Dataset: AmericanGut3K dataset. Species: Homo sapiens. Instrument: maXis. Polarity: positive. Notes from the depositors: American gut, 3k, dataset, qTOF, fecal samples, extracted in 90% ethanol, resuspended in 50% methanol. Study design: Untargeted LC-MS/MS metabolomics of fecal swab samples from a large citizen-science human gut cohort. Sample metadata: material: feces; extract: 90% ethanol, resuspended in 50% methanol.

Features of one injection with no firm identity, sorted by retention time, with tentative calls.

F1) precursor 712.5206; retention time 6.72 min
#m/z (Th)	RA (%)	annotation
89.0590	13	C4H9O2+
133.0878	24
177.1100	12
199.1336	16	C11H19O3+
227.2030	14
307.2676	45
309.2809	13
325.2755	66	C23H35N+•
326.2809	18
712.5234	100	C36H74NO12+ precursor
Result: Ion formula probably C36H74NO12+. (p = 0.74)

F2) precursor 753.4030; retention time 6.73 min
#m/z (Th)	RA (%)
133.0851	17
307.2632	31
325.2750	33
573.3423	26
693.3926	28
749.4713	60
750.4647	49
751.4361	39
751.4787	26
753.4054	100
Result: Unknown.

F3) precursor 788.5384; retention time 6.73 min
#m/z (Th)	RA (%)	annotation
87.0434	24	C4H7O2+
131.0748	7
189.1635	5	C14H21+
227.2012	100	C14H27O2+
228.2032	14
429.3002	5	C27H41O4+
489.3217	6
729.4022	9
785.5040	5
788.5398	68	C38H78NO15+ precursor
Result: [M+NH4]+ of C38H74O15; a weak lead is CCCCCCCCCCCC(=O)OCCOCCOCCOCCOCCOCCOCCOCCOCCOCCOCCOCCOC(C)=O or something close to it. (p = 0.68).
Possible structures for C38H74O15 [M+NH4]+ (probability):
  CCCCCCCCCCCC(=O)OCCOCCOCCOCCOCCOCCOCCOCCOCCOCCOCCOCCOC(C)=O (68%)
  CCCCCCCCCCCC(=O)OCCOCCOCCOCCOCCOCCOCCOCCOCCOCCOCCOCCC(=O)OC (4%)
  something else (28%)

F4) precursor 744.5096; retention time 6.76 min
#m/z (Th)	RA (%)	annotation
87.0443	24	C4H7O2+
89.0591	4
119.0842	3
133.0833	5
227.2010	100	C14H27O2+
228.2024	17
311.2736	7	C23H35+
431.3163	3
629.3696	3
744.5074	47	C36H74NO14+ precursor
Result: [M+NH4]+ of C36H70O14; a weak lead is CCCCCCCCCCCC(=O)OCCOCCOCCOCCOCCOCCOCCOCCOCCOCCOCCOC(C)=O or something close to it. Likely class: Fatty Acyls. (p = 0.69).
Possible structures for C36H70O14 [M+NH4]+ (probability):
  CCCCCCCCCCCC(=O)OCCOCCOCCOCCOCCOCCOCCOCCOCCOCCOCCOC(C)=O (69%)
  something else (31%)

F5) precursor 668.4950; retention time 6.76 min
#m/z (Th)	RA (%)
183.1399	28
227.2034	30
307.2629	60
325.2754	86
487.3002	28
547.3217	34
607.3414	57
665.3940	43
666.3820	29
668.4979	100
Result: Ion formula probably C34H70NO11+. This spectrum alone may not be enough to confirm it.

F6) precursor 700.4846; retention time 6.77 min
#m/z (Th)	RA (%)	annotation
87.0431	27	C4H7O2+
219.1227	3
221.1411	3
227.2015	100	C14H27O2+
228.2066	15
229.2061	4
697.3799	6
697.4624	3
698.4716	4
700.4834	100	C34H70NO13+ precursor
Result: Likely CCCCCCCCCCCC(=O)OCCOCCOCCOCCOCCOCCOCCOCCOCCOCCOC(C)=O or a close isomer (C34H66O13, [M+NH4]+). (p = 0.76).
Possible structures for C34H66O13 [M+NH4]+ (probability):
  CCCCCCCCCCCC(=O)OCCOCCOCCOCCOCCOCCOCCOCCOCCOCCOC(C)=O (76%)
  something else (24%)

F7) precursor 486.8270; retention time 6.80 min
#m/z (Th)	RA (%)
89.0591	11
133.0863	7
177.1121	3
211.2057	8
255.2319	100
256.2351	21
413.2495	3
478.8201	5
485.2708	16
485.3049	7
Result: By mass alone: 133.0863 C6H13O3+, 89.0591 C4H9O2+.

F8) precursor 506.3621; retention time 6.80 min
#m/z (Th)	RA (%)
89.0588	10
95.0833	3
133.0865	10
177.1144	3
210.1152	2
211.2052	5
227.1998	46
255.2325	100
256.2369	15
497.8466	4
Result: By mass alone: 133.0865 C6H13O3+, 89.0588 C4H9O2+.

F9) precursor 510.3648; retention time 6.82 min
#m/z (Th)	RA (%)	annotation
89.0583	3
133.0860	3
227.2012	100	C14H27O2+
228.2054	14
255.2326	33	C16H31O2+
256.2358	6
465.3443	5
508.8389	3
510.3639	33	C25H52NO9+ precursor
Result: Ion formula probably C25H52NO9+. (p = 0.66).
Possible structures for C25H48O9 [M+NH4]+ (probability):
  CCCCCCCCCCCC(=O)OCCOCCOCCOCCOCCOCC(=O)OC (42%)
  CCCCCCCCCCCC(=O)OCCOCCOCCOCCOCCOCCC(=O)O (12%)
  something else (46%)

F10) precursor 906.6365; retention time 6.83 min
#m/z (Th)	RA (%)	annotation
89.0592	6	C4H9O2+
133.0860	10	C6H13O3+
177.1128	4
255.2329	100	C16H31O2+
256.2362	16
889.6091	3
906.6361	76	C44H92NO17+ precursor
Result: Likely CCCCCCCCCCCCCC(=O)OCCOCCOCCOCCOCCOCCOCCOCCOCCOCCOCCOCCOCCOCCOCCO or a close isomer (C44H88O17, [M+NH4]+). (p = 0.78).
Possible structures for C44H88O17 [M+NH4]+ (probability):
  CCCCCCCCCCCCCC(=O)OCCOCCOCCOCCOCCOCCOCCOCCOCCOCCOCCOCCOCCOCCOCCO (78%)
  something else (22%)

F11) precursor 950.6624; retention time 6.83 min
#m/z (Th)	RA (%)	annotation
89.0595	5	C4H9O2+
133.0866	10	C6H13O3+
177.1117	3
255.2328	100	C16H31O2+
256.2356	14
299.2551	2
950.6660	33	C46H96NO18+ precursor
Result: Likely CCCCCCCCCCCCCC(=O)OCCOCCOCCOCCOCCOCCOCCOCCOCCOCCOCCOCCOCCOCCOCCOCCO or a close isomer (C46H92O18, [M+NH4]+). (p = 0.74).
Possible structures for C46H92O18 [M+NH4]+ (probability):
  CCCCCCCCCCCCCC(=O)OCCOCCOCCOCCOCCOCCOCCOCCOCCOCCOCCOCCOCCOCCOCCOCCO (74%)
  something else (26%)

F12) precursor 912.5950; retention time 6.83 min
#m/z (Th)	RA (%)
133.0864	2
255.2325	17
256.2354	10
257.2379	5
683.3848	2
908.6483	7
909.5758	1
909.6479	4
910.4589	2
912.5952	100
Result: Ion formula probably C49H87NO12P+. A better scan would help confirm this.

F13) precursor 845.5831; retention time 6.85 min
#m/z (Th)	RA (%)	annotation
89.0589	5	C4H9O2+
133.0860	7	C6H13O3+
177.1126	4	C8H17O4+
255.2327	100	C16H31O2+
256.2365	18
387.3135	2
845.5872	20	C42H85O16+ precursor
Result: [M+H]+ of C42H84O16; a weak lead is CCCCCCCCCCCCCC(=O)OCCOCCOCCOCCOCCOCCOCCOCCOCCOCCOCCOCCOCCOCCO or something close to it. (p = 0.62).
Possible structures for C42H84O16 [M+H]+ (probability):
  CCCCCCCCCCCCCC(=O)OCCOCCOCCOCCOCCOCCOCCOCCOCCOCCOCCOCCOCCOCCO (62%)
  something else (38%)

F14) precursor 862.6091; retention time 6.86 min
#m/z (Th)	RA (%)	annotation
89.0595	6	C4H9O2+
133.0860	9	C6H13O3+
177.1128	4	C8H17O4+
255.2324	100	C16H31O2+
256.2361	18
845.5847	2
862.6106	45	C42H88NO16+ precursor
Result: Likely CCCCCCCCCCCCCC(=O)OCCOCCOCCOCCOCCOCCOCCOCCOCCOCCOCCOCCOCCOCCO or a close isomer (C42H84O16, [M+NH4]+). (p = 0.78).
Possible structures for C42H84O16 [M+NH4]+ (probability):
  CCCCCCCCCCCCCC(=O)OCCOCCOCCOCCOCCOCCOCCOCCOCCOCCOCCOCCOCCOCCO (78%)
  something else (22%)

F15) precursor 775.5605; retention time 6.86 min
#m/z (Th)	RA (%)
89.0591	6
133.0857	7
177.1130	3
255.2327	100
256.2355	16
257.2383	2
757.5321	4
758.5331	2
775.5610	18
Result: Ion formula probably C39H81O14+. What was isolated is the M+2 isotope of that ion. (p = 0.67)

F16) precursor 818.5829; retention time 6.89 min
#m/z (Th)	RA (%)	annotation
89.0589	4	C4H9O2+
133.0862	7	C6H13O3+
177.1132	3
255.2328	100	C16H31O2+
256.2365	17
801.5583	3
818.5838	41	C40H84NO15+ precursor
Result: Likely CCCCCCCCCCCCCC(=O)OCCOCCOCCOCCOCCOCCOCCOCCOCCOCCOCCOCCOCCO or a close isomer (C40H80O15, [M+NH4]+). (p = 0.78).
Possible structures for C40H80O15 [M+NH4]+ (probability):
  CCCCCCCCCCCCCC(=O)OCCOCCOCCOCCOCCOCCOCCOCCOCCOCCOCCOCCOCCO (78%)
  something else (22%)

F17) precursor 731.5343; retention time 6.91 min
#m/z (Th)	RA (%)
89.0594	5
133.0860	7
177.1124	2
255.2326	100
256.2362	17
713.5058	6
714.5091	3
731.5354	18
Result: Ion formula probably C37H77O13+. What was isolated is the M+2 isotope of that ion. (p = 0.56)

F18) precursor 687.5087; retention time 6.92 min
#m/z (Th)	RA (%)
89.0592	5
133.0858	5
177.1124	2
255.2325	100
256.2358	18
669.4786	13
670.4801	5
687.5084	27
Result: C35H73O12+; most likely C35H72O12 as [M+H]+. No structure assigned. What was isolated is the M+2 isotope of that ion. (p = 0.70)

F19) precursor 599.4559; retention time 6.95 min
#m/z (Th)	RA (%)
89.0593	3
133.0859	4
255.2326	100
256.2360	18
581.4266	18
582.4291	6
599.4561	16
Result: Ion formula probably C31H65O10+. What was isolated is the M+2 isotope of that ion. (p = 0.53)

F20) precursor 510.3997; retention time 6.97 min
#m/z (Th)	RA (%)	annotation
142.0264	7
227.2001	2
255.2324	100	C16H31O2+
256.2360	17
369.3526	4
493.3739	12	C26H53O8+ loss of NH3
494.3775	4
510.4012	8	C26H56NO8+ precursor
Result: [M+NH4]+ of C26H52O8; a weak lead is CCCCCCCCCCCCCC(=O)OCCOCCOCCOCCOCCOCCO or something close to it. (p = 0.60).
Possible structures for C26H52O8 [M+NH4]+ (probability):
  CCCCCCCCCCCCCC(=O)OCCOCCOCCOCCOCCOCCO (60%)
  something else (40%)

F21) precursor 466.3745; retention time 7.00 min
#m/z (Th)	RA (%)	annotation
255.2327	100	C16H31O2+
256.2362	17
449.3483	12	C24H49O7+ loss of NH3
450.3498	3
466.3742	3	C24H52NO7+ precursor
Result: [M+NH4]+ of C24H48O7; a weak lead is CCCCCCCCCCCCCC(=O)OCCOCCOCCOCCOCCO or something close to it. (p = 0.67).
Possible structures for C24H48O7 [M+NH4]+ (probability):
  CCCCCCCCCCCCCC(=O)OCCOCCOCCOCCOCCO (67%)
  something else (33%)

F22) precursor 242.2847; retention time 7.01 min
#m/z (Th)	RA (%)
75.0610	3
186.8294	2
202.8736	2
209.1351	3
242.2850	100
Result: Ion formula probably C16H36N+.

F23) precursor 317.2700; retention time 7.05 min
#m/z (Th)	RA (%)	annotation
93.0694	3
96.0880	3
109.1013	10	C8H13+
192.0983	3
205.0150	3
211.2053	7	C14H27O+
251.9935	3
255.2328	100	C16H31O2+ loss of C2H6O2
256.2408	20
315.1688	5
Result: Ion formula probably C18H37O4+. A better scan would help confirm this. (p = 0.71).
Possible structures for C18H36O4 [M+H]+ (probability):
  2-(2-hydroxyethoxy)ethyl tetradecanoate, CCCCCCCCCCCCCC(=O)OCCOCCO (29%)
  2-[12-(1,3-dioxolan-2-yl)-2-methyldodecan-2-yl]oxyethanol, CC(C)(CCCCCCCCCCC1OCCO1)OCCO (3%)
  something else (68%)

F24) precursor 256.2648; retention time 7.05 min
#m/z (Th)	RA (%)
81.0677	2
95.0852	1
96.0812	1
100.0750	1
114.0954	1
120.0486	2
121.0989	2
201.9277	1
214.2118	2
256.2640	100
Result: Ion formula probably C16H34NO+. A better scan would help confirm this.

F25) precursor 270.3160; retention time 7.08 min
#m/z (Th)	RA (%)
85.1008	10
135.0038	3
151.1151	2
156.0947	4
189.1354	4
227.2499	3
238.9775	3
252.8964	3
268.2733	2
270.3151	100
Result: Ion formula C18H40N+; adduct and structure open.

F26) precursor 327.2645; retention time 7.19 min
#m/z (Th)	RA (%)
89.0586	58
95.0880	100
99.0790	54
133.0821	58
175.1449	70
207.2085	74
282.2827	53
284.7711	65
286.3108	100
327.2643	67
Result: Ion formula probably C21H36NaO+. This ion alone may not settle the call.

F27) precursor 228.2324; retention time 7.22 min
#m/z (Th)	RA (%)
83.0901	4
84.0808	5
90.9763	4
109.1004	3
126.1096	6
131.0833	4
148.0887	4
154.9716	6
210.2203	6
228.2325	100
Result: Ion formula probably C14H30NO+.

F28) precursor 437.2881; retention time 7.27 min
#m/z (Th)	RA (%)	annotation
98.9839	46
99.0794	5	C6H11O+
165.1252	7	C9H18NaO+
227.2045	12
317.2713	6
355.0777	5
365.2932	5
377.2656	16	C21H38NaO4+ loss of C2H4O2
378.2638	7
437.2890	100	C23H42NaO6+ precursor
Result: Ion formula probably C23H42NaO6+. A better scan would help confirm this. (p = 0.68)

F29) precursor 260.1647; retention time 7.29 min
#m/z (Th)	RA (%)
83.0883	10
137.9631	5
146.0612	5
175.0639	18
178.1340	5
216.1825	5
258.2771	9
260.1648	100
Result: Ion formula probably C16H22NO2+. A better scan would help confirm this.

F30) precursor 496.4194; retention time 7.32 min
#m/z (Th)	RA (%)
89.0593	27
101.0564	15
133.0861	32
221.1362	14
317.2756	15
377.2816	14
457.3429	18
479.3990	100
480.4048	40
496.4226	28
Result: Ion formula probably C26H58NO7+. A better scan would help confirm this.
